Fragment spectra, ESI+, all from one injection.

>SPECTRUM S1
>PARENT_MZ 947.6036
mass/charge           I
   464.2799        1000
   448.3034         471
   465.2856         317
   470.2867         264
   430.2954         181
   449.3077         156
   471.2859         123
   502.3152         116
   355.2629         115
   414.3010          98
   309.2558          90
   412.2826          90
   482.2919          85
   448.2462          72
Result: Tentative composition C52H87N2O11S+. (p = 0.58). Retention 4.8 min.
Candidates for C52H86N2O11S [M+H]+, with the chance of each: CC(CCC(=O)NCCS(=O)(=O)O)C1CCC2C3C(O)CC4CC(OC(=O)CNC(=O)CCC(C)C5CCC6C7C(O)CC8CC(O)CCC8(C)C7CC(O)C56C)CCC4(C)C3CCC12C: 47%; none of these: 53%

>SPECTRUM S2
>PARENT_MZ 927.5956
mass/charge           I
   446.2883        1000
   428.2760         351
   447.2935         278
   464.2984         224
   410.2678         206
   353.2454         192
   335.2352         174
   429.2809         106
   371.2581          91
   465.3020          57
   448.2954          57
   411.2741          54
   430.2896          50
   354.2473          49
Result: Tentative composition C52H83N2O12+. (p = 0.86). Retention 4.4 min.
Peak formulas, by exact mass: 410.2678: C26H36NO3+

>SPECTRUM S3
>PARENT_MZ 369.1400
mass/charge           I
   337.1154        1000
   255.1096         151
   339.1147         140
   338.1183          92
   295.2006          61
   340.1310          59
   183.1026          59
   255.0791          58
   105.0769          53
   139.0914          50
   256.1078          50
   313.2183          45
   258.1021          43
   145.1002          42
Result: Likely formula C18H22N2O5 ([M+Na]+, ion C18H22N2NaO5+). This ion alone may not settle the call. (p = 0.85). Retention 4.2 min.
Peak formulas, by exact mass: 183.1026: C10H15O3+; 255.1096: C13H16N2NaO2+; 337.1154: C17H18N2NaO4+

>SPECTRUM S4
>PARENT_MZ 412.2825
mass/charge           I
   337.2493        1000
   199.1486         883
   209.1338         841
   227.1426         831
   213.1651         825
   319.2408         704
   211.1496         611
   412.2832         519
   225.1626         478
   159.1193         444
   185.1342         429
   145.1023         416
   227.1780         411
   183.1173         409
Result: Likely formula C26H41NO5 ([M+H-2H2O]+, ion C26H38NO3+). (p = 0.87). Retention 4.5 min.
Peak formulas, by exact mass: 145.1023: C11H13+; 183.1173: C14H15+; 185.1342: C14H17+; 199.1486: C15H19+; 209.1338: C16H17+; 211.1496: C16H19+; 213.1651: C16H21+; 225.1626: C17H21+; 227.1426: C16H19O+; 227.1780: C17H23+; 319.2408: C24H31+; 412.2832: precursor

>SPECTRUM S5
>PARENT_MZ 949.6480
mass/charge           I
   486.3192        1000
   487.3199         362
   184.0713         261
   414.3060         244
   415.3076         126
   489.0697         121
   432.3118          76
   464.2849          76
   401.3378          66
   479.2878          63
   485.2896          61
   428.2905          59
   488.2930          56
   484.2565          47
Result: Tentative composition C54H90N2NaO10+. (p = 0.89). Retention 5.5 min.

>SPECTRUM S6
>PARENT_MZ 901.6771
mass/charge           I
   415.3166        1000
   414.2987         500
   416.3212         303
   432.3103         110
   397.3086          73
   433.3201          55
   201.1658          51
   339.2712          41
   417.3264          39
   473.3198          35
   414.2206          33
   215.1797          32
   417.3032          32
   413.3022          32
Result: Tentative composition C54H93O10+. Retention 5.6 min.

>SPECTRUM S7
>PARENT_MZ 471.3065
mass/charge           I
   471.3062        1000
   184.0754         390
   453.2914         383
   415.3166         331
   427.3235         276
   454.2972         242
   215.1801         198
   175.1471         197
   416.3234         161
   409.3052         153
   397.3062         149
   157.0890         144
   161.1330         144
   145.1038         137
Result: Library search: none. No formula scored well. Mass differences fit C2H2O3 to 397.3062. Fragments with one fitting formula: 161.1330 C12H17+. Retention 5.5 min.

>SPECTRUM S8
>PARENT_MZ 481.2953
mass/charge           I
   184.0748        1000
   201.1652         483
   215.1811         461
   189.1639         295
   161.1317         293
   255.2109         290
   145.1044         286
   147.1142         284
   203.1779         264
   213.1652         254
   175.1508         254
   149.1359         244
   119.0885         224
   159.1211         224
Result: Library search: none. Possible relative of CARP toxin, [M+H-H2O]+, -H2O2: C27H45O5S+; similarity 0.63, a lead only. Candidate ion formulas, none certain: C27H45O5S+, score 0.30. Retention 5.5 min.

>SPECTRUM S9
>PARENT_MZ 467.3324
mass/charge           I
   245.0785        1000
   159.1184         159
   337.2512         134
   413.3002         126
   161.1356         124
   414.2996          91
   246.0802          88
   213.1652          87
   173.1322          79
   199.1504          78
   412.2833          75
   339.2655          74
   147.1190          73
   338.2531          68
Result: Likely formula C27H46O6 ([M+H]+, ion C27H47O6+). Retention 4.9 min.

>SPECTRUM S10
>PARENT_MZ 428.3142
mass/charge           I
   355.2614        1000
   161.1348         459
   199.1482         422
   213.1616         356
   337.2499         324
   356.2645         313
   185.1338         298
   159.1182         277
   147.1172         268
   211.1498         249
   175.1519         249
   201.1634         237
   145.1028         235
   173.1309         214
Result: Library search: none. No formula scored well. Mass differences fit C3H9NO2 to 337.2499. Fragments with one fitting formula: 147.1172 C11H15+. Retention 4.9 min.

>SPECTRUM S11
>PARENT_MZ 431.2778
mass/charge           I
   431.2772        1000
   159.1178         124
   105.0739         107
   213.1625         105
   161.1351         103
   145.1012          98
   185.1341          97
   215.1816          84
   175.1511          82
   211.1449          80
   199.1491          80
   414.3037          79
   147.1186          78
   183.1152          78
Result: Tentative composition C24H40NaO5+. (p = 0.52). Retention 5.0 min.
Peak formulas, by exact mass: 145.1012: C11H13+; 159.1178: C12H15+; 185.1341: C14H17+; 199.1491: C15H19+; 215.1816: C16H23+; 431.2772: precursor

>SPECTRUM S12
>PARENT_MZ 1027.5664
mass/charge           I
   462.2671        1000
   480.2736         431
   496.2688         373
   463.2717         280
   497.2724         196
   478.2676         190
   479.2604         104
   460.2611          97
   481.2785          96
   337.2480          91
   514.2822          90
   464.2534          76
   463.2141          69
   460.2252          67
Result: Tentative composition C52H87N2O14S2+. This scan alone may not settle the call. (p = 0.78). Retention 4.0 min.
Peak formulas, by exact mass: 337.2480: C19H33N2O3+

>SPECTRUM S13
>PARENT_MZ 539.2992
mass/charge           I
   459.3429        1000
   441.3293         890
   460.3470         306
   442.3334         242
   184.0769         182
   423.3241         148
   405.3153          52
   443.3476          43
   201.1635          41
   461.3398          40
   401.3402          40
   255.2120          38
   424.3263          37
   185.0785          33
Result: Likely formula C27H48O7S ([M+Na]+, ion C27H48NaO7S+). Much of the strong signal is not assigned to this ion. Retention 5.3 min.

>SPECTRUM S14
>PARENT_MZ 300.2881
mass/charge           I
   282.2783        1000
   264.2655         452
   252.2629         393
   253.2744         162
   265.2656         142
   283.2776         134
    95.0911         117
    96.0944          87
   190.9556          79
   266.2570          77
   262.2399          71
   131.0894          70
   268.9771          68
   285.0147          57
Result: Likely formula C18H37NO2 ([M+H]+, ion C18H38NO2+). Retention 5.5 min.

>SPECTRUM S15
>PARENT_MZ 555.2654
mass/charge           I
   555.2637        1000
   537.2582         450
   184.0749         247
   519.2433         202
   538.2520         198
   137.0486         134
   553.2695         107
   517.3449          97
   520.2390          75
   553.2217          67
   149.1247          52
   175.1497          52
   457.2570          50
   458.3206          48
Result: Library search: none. No formula scored well. Mass differences fit H2O to 537.2582, 2 H2O to 519.2433. Retention 5.4 min.

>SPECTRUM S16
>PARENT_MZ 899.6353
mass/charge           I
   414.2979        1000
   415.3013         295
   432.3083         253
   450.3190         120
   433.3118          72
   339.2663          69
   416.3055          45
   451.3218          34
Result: Composition C52H87N2O10+; not identified further. This scan alone may not settle the call. (p = 0.95). Retention 5.1 min.
Candidates for C26H43NO5 [2M+H]+, with the chance of each: glycodeoxycholic acid, CC(CCC(=O)NCC(=O)O)C1CCC2C3CCC4CC(O)CCC4(C)C3CC(O)C12C: 29%; Glycoursodeoxycholic acid, CC(CCC(=O)NCC(=O)O)C1CCC2C3C(O)CC4CC(O)CCC4(C)C3CCC12C: 24%; Glycohyodeoxycholic acid, CC(CCC(=O)NCC(=O)O)C1CCC2C3CC(O)C4CC(O)CCC4(C)C3CCC12C: 3%; none of these: 44%

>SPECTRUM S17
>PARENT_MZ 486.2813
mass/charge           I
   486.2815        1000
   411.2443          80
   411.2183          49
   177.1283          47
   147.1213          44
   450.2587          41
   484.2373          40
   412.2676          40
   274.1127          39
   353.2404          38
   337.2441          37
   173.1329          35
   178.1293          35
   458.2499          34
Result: Tentative composition C26H41NNaO6+. This scan alone may not settle the call. Retention 4.4 min.

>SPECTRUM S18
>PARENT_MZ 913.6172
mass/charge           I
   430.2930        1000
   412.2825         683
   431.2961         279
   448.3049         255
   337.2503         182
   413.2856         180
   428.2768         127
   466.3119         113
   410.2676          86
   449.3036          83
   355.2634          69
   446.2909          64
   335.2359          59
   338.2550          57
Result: [M+H]+ of C52H84N2O11; best candidate, uncertain: CC(CCC(=O)NCC(=O)OC1CCC2(C)C(C1)CC(O)C1C2CC(O)C2(C)C(C(C)CCC(=O)NCC(=O)O)CCC12)C1CCC2C3C(O)CC4CC(O)CCC4(C)C3CC(O)C12C. (p = 0.51). Retention 4.5 min.
Candidates for C52H84N2O11 [M+H]+, with the chance of each: CC(CCC(=O)NCC(=O)OC1CCC2(C)C(C1)CC(O)C1C2CC(O)C2(C)C(C(C)CCC(=O)NCC(=O)O)CCC12)C1CCC2C3C(O)CC4CC(O)CCC4(C)C3CC(O)C12C: 51%; none of these: 49%
Peak formulas, by exact mass: 355.2634: C24H35O2+; 410.2676: C26H36NO3+; 446.2909: C26H40NO5+; 448.3049: C26H42NO5+; 466.3119: C33H40NO+

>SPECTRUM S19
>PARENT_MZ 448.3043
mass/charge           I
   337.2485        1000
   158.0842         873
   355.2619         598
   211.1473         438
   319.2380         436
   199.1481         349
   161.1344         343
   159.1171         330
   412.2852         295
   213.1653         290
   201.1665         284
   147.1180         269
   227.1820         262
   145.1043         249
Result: Composition C26H42NO5+; not identified further. Likely class: Steroids and steroid derivatives. This scan alone may not settle the call. (p = 0.97). Retention 5.0 min.
Peak formulas, by exact mass: 147.1180: C11H15+; 159.1171: C12H15+; 199.1481: C15H19+; 211.1473: C16H19+; 213.1653: C16H21+; 355.2619: C24H35O2+; 412.2852: C26H38NO3+

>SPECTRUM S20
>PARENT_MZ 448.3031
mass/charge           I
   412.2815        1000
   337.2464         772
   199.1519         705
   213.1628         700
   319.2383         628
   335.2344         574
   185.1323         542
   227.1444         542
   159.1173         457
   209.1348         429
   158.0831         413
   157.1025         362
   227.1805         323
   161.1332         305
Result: [M+H-H2O]+ of C26H43NO6; best candidate, uncertain: glycocholic acid, CC(CCC(=O)NCC(=O)O)C1CCC2C3C(O)CC4CC(O)CCC4(C)C3CC(O)C12C. (p = 0.67). Retention 4.3 min.
Candidates for C26H43NO6 [M+H-H2O]+, with the chance of each: glycocholic acid, CC(CCC(=O)NCC(=O)O)C1CCC2C3C(O)CC4CC(O)CCC4(C)C3CC(O)C12C: 67%; CC(CCC(=O)NCC(=O)O)C1CCC2C3(O)CCC4CC(O)CCC4(C)C3CC(O)C12C: 3%; none of these: 30%
Peak formulas, by exact mass: 157.1025: C12H13+; 159.1173: C12H15+; 161.1332: C12H17+; 185.1323: C14H17+; 209.1348: C16H17+; 213.1628: C16H21+; 227.1444: C16H19O+; 227.1805: C17H23+; 335.2344: C24H31O+; 412.2815: C26H38NO3+

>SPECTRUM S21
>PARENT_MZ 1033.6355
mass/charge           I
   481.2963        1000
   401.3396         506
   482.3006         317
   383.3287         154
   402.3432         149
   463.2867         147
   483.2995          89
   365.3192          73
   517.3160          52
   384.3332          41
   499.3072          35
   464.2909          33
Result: Tentative composition C54H97O14S2+. (p = 0.83). Retention 5.3 min.
Peak formulas, by exact mass: 365.3192: C27H41+; 383.3287: C27H43O+; 401.3396: C27H45O2+

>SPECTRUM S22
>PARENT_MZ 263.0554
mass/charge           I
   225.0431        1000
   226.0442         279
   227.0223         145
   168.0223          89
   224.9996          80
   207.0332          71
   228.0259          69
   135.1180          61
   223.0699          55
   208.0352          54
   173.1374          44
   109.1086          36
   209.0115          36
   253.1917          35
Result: Likely siloxane background ion. (p = 0.95). Retention 4.7 min.

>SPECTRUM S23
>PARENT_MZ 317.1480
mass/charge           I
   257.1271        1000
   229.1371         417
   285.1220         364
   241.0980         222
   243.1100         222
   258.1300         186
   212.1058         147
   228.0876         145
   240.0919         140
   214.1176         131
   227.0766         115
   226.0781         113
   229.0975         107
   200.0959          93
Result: Tentative composition C17H21N2O4+. (p = 0.52). Retention 4.2 min.
Peak formulas, by exact mass: 212.1058: C14H14NO+; 229.0975: C13H13N2O2+; 241.0980: C14H13N2O2+; 257.1271: C15H17N2O2+; 285.1220: C16H17N2O3+

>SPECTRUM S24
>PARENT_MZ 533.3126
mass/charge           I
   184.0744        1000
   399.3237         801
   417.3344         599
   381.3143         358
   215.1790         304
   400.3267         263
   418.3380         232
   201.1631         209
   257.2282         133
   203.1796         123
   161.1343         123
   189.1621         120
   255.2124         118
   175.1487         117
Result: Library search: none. No formula scored well. Retention 4.9 min.

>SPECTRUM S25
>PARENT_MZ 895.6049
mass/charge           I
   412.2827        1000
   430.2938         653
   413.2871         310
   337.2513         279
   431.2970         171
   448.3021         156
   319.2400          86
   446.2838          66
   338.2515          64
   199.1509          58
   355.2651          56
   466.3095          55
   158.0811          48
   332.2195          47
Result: Tentative composition C52H83N2O10+. This ion alone may not settle the call. (p = 0.64). Retention 4.5 min.
Peak formulas, by exact mass: 158.0811: C7H12NO3+; 355.2651: C24H35O2+; 430.2938: C26H40NO4+; 446.2838: C33H36N+; 448.3021: C33H38N+; 466.3095: C33H40NO+

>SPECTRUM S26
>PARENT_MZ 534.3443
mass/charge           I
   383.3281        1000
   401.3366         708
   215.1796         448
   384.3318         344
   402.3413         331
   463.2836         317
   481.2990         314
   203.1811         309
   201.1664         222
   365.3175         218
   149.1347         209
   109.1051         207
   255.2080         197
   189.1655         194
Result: Composition C27H52NO7S+; not identified further. (p = 0.92). Retention 5.4 min.
Peak formulas, by exact mass: 189.1655: C14H21+; 201.1664: C12H25S+; 203.1811: C15H23+; 215.1796: C16H23+; 481.2990: C27H45O5S+

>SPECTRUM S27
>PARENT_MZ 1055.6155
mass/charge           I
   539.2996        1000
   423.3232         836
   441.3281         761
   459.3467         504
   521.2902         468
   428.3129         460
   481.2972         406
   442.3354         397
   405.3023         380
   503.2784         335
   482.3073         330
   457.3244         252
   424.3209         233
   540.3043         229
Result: Tentative composition C54H96NaO14S2+. (p = 0.69). Retention 5.4 min.

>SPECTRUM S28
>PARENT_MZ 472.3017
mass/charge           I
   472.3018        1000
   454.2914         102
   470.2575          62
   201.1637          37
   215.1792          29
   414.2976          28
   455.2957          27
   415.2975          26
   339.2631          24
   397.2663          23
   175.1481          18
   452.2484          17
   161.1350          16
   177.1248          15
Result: [M+Na]+ of C26H43NO5; probably Glycoursodeoxycholic acid, CC(CCC(=O)NCC(=O)O)C1CCC2C3C(O)CC4CC(O)CCC4(C)C3CCC12C or a near isomer. (p = 0.85). Retention 5.0 min.
Candidates for C26H43NO5 [M+Na]+, with the chance of each: Glycohyodeoxycholic acid, CC(CCC(=O)NCC(=O)O)C1CCC2C3CC(O)C4CC(O)CCC4(C)C3CCC12C: 9%; Glycoursodeoxycholic acid, CC(CCC(=O)NCC(=O)O)C1CCC2C3C(O)CC4CC(O)CCC4(C)C3CCC12C: 4%; none of these: 87%
Peak formulas, by exact mass: 175.1481: C13H19+; 177.1248: C10H18NaO+; 201.1637: C15H21+; 339.2631: C22H36NaO+; 454.2914: C26H41NNaO4+; 472.3018: precursor

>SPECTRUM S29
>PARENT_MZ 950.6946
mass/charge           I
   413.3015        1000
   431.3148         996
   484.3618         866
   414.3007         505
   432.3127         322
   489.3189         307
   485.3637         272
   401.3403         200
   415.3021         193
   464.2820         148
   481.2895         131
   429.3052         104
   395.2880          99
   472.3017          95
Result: Composition C54H96NO12+; not identified further. This ion alone may not settle the call. (p = 0.94). Retention 5.2 min.
Peak formulas, by exact mass: 401.3403: C27H45O2+; 414.3007: C26H40NO3+; 431.3148: C27H43O4+; 432.3127: C26H42NO4+; 472.3017: C35H38N+; 481.2895: C37H37+

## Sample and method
Source given for the study: animalia
MS platform: maXis
Preparation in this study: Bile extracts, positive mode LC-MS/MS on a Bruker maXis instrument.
Material: bile
Method: positive mode LC-MS/MS, maXis
Title: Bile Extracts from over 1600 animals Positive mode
Tags: Bile Acids, Animals, Bile Salts
